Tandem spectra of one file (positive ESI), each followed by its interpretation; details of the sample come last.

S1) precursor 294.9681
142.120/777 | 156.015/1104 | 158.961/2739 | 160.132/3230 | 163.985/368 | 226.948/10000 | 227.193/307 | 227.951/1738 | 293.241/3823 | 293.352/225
Likely inorganic or metal-containing ion. Confidence 0.80. RT = 596 s

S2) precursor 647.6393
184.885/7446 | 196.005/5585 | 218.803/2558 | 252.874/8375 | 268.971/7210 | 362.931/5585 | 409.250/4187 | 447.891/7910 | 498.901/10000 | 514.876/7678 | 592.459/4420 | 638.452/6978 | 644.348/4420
Likely inorganic or metal-containing ion. Confidence 0.65. RT = 605 s

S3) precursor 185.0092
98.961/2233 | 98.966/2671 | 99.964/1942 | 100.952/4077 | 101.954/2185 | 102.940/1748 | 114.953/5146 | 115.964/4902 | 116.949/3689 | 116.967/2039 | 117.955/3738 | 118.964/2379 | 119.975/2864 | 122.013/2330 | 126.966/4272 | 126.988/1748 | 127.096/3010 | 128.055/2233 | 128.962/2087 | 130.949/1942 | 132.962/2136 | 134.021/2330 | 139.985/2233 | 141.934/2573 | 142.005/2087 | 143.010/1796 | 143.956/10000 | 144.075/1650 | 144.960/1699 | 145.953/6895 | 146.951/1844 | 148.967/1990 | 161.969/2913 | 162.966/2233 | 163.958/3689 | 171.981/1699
Likely inorganic or metal-containing ion. Confidence 0.65. RT = 610 s

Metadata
Species named by the depositors: Homo sapiens
Instrument: maXis
Preparation in this study: Moist swabs (50% ethanol), extracted in ethanol-water (1:1); reverse-phase C18 LC, ESI positive, Bruker maXis Impact MS/MS.
Data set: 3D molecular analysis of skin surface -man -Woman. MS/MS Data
